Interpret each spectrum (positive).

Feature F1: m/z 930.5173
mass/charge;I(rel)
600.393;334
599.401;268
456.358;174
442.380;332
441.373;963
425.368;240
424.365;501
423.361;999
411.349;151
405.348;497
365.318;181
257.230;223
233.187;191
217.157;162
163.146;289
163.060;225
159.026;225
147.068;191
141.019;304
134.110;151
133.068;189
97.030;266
Ion formula probably C50H76NO15+. tR 5.5 min.
Peak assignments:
- 134.110 C10H14+•
- 141.019 C6H5O4+
- 147.068 C9H9NO+•
- 163.060 C6H11O5+
- 365.318 C27H41+
- 411.349 C25H47O4+
- 423.361 C30H47O+
- 441.373 C30H49O2+
- 442.380 C30H50O2+•
- 456.358 C30H48O3+•
- 599.401 C29H59O12+

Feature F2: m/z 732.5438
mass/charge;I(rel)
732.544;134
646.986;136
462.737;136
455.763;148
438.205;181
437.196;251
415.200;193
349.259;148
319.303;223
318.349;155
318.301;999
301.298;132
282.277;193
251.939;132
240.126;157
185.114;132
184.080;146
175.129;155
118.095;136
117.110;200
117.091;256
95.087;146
By mass alone: 117.091 C6H13O2+. No formula scored well. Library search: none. tR 6.2 min.

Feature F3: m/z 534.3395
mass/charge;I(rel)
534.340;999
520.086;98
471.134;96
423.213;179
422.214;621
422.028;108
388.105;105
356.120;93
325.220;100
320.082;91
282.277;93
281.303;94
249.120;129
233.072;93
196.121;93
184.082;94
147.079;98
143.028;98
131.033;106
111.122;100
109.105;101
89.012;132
No formula scored well. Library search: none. tR 8.6 min.

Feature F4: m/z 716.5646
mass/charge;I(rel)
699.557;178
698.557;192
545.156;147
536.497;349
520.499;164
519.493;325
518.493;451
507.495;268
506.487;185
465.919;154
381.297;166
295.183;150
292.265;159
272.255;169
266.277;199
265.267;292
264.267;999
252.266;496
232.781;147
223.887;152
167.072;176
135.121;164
Ion C40H78NO9+, likely [M+H]+ of C40H77NO9; structure open. tR 10.7 min.

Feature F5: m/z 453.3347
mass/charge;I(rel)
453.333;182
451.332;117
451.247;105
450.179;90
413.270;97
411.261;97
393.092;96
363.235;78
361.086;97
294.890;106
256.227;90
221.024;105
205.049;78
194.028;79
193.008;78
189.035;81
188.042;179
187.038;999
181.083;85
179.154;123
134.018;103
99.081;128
Ion formula probably C30H45O3+. tR 11.1 min.

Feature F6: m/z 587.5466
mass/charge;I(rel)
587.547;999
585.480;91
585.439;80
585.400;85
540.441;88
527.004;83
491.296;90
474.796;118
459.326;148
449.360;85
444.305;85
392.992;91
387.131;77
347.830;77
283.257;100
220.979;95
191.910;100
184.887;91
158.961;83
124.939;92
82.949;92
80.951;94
Ion formula probably C36H72N2NaO2+. Another ion of the same compound would help confirm this. tR 11.3 min.

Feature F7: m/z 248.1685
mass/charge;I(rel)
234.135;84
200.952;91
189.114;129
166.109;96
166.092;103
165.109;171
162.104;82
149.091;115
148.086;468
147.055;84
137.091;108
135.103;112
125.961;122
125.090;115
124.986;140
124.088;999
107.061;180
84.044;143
No formula scored well. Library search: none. tR 13.2 min.

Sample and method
Organism or sample type: Mus musculus
Mass spectrometer: maXis
Sex: female
Health: healthy
Extract: ethanol-water (9:1)
Genotype: germ free
Method: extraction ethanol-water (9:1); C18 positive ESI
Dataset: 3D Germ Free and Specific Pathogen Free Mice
